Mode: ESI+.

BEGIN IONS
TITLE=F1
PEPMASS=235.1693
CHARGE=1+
57.034 30 C3H5O+
57.071 13 C4H9+
95.086 9 C7H11+
119.086 13 C9H11+
121.101 42 C9H13+
133.102 11 C10H13+
135.117 11 C10H15+
147.117 9 C11H15+
149.096 9 C10H13O+
179.107 10 C11H15O2+
179.143 54 C12H19O+
189.164 22 C14H21+
217.158 16 C15H21O+
235.169 100 C15H23O2+ (precursor)
END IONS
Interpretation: C15H23O2+; most likely C15H22O2 as [M+H]+. No structure assigned. Estimated probability 0.88. RT = 8.9 min

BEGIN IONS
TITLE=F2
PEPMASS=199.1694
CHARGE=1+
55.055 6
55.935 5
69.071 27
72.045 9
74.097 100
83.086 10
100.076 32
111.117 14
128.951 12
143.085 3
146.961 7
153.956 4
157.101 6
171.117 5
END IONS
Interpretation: The ion is C12H23O2+. Much of the strong signal is not assigned to this ion. RT = 8.9 min

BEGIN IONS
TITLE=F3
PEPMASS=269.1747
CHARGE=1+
55.055 7 C4H7+
57.070 17 C4H9+
71.086 7 C5H11+
81.070 10 C6H9+
95.086 11 C7H11+
107.086 13 C8H11+
109.101 16 C8H13+
123.117 10 C9H15+
163.148 8 C12H19+
167.106 17
181.102 8 C14H13+
195.101 100 C11H15O3+
209.132 8
223.147 11
END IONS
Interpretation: C15H25O4+; most likely C15H24O4 as [M+H]+. No structure assigned. Estimated probability 0.84. RT = 8.9 min

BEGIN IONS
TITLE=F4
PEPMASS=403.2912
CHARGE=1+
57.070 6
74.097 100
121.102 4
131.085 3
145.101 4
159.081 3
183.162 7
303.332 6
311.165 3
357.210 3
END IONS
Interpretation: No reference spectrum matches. Tentative formulas, best first: C19H39N4O5+ 0.45. By mass alone: 74.097 C4H12N+, 57.070 C4H9+. RT = 8.9 min

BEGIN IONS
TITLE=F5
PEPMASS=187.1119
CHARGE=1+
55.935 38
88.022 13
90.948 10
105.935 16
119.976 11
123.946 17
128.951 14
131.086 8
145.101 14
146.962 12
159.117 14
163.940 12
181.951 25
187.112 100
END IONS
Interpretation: The ion is C13H15O+. This ion alone may not settle the call. Much of the strong signal is not assigned to this ion. RT = 8.9 min

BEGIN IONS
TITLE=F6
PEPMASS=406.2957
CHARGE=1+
57.070 12 C4H9+
74.097 100 C4H12N+
262.855 3
311.221 3
334.764 3
343.014 3
END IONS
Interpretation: Ion formula probably C24H40NO4+. Estimated probability 0.54. RT = 8.9 min

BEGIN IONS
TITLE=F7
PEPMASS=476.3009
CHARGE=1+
57.070 11 C4H9+
74.097 100 C4H12N+
81.070 6 C6H9+
93.070 11 C7H9+
96.081 84 C6H10N+
107.086 6 C8H11+
121.065 8 C8H9O+
136.075 10 C8H10NO+
157.101 6 C12H13+
159.116 6 C12H15+
188.106 9
189.163 8
225.068 7
378.277 13 C23H38O4+•
END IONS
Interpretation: Ion formula probably C27H42NO6+. Estimated probability 0.50. RT = 8.9 min.
Candidates for C27H38O6 [M+NH4]+, with the chance of each: prednisolone tebutate, CC(C)(C)CC(=O)OCC(=O)C1(O)CCC2C3CCC4=CC(=O)C=CC4(C)C3C(O)CC21C, p=0.13; none of these, p=0.87

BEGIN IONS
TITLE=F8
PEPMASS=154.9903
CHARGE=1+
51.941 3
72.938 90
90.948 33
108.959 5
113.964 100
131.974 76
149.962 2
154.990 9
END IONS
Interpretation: Reads as inorganic or metal-containing ion. Estimated probability 0.80. RT = 8.9 min

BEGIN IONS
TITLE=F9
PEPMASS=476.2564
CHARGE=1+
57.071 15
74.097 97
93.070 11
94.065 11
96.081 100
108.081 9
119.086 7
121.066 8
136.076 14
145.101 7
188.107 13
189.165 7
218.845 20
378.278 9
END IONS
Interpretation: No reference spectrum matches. Formula: undetermined. By mass alone: 145.101 C11H13+, 119.086 C9H11+, 108.081 C7H10N+, 96.081 C6H10N+, 94.065 C6H8N+, 93.070 C7H9+, 74.097 C4H12N+. RT = 9.0 min

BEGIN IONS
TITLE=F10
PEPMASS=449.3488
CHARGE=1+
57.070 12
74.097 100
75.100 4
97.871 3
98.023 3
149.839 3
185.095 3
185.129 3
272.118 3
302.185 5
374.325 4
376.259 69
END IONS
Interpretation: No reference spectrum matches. Formula: undetermined. By mass alone: 74.097 C4H12N+, 57.070 C4H9+. RT = 9.0 min

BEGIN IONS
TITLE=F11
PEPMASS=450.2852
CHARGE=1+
57.071 11 C4H9+
68.085 4
74.097 100 C4H12N+
127.066 3
303.322 6
423.301 4
END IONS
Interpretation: Ion formula probably C25H40NO6+. A better scan would help confirm this. Estimated probability 0.70. RT = 9.0 min

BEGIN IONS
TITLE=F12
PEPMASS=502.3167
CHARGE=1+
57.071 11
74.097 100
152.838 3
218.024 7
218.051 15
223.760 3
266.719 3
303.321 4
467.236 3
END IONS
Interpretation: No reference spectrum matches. Formula: undetermined. By mass alone: 74.097 C4H12N+, 57.071 C4H9+. RT = 9.0 min

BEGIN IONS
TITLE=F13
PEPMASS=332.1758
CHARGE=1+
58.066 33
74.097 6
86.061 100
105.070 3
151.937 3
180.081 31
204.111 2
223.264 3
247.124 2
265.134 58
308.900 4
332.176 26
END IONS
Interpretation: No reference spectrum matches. Formula: undetermined. By mass alone: 86.061 C4H8NO+, 74.097 C4H12N+. RT = 9.0 min

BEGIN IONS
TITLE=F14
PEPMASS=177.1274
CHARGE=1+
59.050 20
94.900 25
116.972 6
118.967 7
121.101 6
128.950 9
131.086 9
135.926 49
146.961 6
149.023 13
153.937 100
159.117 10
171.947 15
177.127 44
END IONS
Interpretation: C12H17O+; most likely C12H16O as [M+H]+. No structure assigned. Much of the strong signal is not assigned to this ion. RT = 9.1 min

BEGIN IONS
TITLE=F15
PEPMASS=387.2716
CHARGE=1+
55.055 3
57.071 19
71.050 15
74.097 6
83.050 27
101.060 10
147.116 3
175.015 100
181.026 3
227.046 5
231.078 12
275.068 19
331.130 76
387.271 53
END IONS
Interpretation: The ion is C19H40NaO6+. This ion alone may not settle the call. RT = 9.1 min

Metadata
Source given for the study: environmental samples
Acquired on: Q Exactive
Study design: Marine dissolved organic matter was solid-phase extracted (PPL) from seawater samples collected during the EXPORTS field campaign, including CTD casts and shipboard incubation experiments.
Method: LC-MS/MS positive mode, Q Exactive
Material: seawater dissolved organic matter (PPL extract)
Setting: shipboard incubation experiment
Title: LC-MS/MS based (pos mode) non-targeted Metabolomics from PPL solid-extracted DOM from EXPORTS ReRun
Keywords: dom, EXPORTS, Marine Metabolomics
